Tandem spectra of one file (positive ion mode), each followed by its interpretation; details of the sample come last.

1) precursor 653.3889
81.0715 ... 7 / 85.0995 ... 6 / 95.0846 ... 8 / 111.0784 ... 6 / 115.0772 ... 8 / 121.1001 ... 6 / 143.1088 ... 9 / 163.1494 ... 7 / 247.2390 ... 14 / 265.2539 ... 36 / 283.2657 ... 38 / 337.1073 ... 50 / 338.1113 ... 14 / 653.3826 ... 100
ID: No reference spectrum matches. Formula: undetermined. Small ions: 163.1494 C12H19+. Retention time: 575 s.

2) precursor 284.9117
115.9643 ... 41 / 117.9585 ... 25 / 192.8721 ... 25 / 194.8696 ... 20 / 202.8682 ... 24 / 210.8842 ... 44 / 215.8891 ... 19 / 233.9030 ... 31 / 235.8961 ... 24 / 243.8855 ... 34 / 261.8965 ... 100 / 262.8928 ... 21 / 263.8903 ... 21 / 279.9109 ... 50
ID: Likely inorganic or metal-containing ion. Retention time: 576 s.

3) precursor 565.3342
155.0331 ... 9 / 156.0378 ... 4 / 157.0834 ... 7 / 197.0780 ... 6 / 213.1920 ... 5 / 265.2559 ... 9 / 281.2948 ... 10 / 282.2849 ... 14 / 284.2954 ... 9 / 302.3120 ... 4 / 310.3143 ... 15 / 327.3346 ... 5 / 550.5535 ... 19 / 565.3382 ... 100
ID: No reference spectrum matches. Formula: undetermined. Retention time: 576 s.

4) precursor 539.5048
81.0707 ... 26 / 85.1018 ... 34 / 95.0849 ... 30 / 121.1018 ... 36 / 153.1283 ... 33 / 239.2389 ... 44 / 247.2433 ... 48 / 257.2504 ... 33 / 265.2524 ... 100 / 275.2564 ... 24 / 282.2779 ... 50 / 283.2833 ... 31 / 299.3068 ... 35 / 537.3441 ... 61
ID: The ion is C34H67O4+. Retention time: 577 s.

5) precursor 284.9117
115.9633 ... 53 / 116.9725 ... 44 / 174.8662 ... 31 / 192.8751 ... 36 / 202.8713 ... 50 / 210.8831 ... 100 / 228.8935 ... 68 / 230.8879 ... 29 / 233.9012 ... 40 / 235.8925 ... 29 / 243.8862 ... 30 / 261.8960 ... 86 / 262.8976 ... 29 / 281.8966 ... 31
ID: Likely inorganic or metal-containing ion. Retention time: 577 s.

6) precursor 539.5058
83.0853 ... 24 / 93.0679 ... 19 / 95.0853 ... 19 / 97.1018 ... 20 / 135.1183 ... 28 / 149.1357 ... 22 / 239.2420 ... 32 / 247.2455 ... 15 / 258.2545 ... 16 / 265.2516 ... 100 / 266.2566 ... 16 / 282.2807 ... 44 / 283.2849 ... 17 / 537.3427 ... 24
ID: The ion is C34H67O4+. A better scan would help confirm this. Retention time: 577 s.

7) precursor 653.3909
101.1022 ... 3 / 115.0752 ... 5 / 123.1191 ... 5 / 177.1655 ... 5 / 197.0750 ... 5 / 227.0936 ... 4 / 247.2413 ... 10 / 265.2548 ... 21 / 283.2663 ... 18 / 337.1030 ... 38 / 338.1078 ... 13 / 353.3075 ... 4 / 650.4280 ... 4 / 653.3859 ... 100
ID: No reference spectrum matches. Formula: undetermined. Retention time: 578 s.

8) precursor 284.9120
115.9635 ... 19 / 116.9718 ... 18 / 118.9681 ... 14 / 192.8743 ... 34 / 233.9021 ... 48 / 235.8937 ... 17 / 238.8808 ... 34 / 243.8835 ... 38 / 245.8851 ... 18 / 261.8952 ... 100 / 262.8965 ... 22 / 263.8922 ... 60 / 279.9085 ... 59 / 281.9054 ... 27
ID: Likely inorganic or metal-containing ion. Retention time: 578 s.

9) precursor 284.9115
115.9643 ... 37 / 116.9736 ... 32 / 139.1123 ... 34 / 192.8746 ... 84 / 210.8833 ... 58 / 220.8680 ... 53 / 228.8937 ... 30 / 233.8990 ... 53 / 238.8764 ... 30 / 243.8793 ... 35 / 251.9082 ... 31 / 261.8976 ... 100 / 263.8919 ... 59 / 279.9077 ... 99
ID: Likely inorganic or metal-containing ion. Retention time: 582 s.

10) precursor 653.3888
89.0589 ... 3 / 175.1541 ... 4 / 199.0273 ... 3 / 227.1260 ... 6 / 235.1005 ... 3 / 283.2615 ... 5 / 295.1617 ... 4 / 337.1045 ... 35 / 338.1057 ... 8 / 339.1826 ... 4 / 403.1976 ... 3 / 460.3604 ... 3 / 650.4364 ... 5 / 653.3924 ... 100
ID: Tentative composition C35H57O11+. A better scan would help confirm this. Retention time: 582 s.

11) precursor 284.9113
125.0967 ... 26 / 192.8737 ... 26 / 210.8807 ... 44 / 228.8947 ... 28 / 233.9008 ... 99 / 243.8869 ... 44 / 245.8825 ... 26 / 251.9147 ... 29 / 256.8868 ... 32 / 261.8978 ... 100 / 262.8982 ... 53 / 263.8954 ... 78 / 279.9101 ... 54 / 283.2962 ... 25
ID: Likely inorganic or metal-containing ion. Retention time: 583 s.

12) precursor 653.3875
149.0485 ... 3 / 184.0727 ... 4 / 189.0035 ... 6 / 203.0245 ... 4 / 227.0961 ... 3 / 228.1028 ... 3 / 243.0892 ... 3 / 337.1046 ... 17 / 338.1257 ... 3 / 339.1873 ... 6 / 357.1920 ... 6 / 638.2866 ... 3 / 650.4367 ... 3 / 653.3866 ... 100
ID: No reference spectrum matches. Formula: undetermined. Retention time: 584 s.

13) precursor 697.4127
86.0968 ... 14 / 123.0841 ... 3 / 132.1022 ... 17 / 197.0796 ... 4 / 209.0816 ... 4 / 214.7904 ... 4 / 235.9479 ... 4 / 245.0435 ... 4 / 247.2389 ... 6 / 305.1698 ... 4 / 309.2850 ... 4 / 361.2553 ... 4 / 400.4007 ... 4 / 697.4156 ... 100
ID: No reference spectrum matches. Formula: undetermined. Small ions: 86.0968 C5H12N+. Possible markers: 86.0968 (leucine or isoleucine immonium). Retention time: 585 s.

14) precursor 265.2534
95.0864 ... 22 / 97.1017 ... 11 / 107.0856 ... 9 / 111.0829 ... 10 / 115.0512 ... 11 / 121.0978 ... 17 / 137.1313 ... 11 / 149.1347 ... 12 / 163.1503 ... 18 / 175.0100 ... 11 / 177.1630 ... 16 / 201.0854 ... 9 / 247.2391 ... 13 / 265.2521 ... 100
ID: The ion is C18H33O+. Retention time: 586 s.

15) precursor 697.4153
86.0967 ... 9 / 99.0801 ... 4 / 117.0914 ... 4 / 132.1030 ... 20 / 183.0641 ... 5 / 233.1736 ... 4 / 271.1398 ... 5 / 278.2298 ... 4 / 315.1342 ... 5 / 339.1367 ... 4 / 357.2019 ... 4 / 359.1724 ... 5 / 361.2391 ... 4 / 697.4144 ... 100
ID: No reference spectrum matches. Formula: undetermined. Small ions: 132.1030 C6H14NO2+, 117.0914 C6H13O2+, 86.0967 C5H12N+. Possible markers: 86.0967 (leucine or isoleucine immonium). Retention time: 586 s.

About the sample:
Acquired on: maXis
Study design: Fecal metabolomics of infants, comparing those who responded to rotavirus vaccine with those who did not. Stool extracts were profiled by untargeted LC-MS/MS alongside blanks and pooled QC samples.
Run type: blank
Title: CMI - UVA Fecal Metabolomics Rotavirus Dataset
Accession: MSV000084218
